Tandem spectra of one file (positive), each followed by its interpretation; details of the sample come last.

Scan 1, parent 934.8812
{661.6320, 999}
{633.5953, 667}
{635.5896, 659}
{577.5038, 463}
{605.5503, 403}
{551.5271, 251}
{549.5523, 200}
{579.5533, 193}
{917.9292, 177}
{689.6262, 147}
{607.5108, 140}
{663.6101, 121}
Ion formula C59H116NO6+; adduct and structure open. Eluted at 29.6 min.

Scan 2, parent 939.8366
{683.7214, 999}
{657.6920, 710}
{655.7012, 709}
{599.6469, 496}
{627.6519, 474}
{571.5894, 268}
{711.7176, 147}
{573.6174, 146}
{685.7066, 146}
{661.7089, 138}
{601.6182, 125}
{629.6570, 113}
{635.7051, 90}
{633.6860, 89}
Best ion formula, uncertain: C61H111O6+. A better scan would help confirm this. Eluted at 29.6 min.

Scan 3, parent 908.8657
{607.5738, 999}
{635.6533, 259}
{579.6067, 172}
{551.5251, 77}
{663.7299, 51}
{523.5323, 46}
Ion formula C57H114NO6+; adduct and structure open. Eluted at 29.6 min.

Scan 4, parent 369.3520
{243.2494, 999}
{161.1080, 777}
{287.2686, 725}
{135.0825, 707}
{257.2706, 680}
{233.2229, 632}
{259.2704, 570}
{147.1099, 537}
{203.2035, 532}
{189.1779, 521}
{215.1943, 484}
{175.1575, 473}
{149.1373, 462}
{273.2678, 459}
Ion formula C27H45+; adduct and structure open. A better scan would help confirm this. Some main peaks are unassigned, so the spectrum may be mixed. Eluted at 29.7 min.

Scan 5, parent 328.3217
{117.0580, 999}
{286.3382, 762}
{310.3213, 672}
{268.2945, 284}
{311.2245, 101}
Ion formula C20H42NO2+; adduct and structure open. Some main peaks are unassigned, so the spectrum may be mixed. Eluted at 29.7 min.

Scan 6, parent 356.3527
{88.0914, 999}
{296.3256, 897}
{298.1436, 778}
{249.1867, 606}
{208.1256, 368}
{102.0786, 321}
Best ion formula, uncertain: C22H46NO2+. Some main peaks are unassigned, so the spectrum may be mixed. Eluted at 29.7 min.

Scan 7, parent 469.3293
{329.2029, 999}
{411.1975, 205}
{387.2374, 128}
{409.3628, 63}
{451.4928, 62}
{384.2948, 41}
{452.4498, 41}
Best ion formula, uncertain: C28H46NaO4+. A better scan would help confirm this. Some main peaks are unassigned, so the spectrum may be mixed. Eluted at 29.7 min.

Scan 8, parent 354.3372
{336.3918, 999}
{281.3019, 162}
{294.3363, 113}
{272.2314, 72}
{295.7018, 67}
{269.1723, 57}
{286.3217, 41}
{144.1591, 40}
Best ion formula, uncertain: C22H44NO2+. Some main peaks are unassigned, so the spectrum may be mixed. Eluted at 29.8 min.

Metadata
Sample origin: Homo sapiens
Acquired on: LTQ Orbitrap Velos
Study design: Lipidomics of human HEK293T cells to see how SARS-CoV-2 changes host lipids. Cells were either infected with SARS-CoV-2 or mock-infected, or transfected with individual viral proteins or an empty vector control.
Strain: HEK293T
Time: 48 h
Material: cells
Treatment: viral protein orf8 plasmid
Project: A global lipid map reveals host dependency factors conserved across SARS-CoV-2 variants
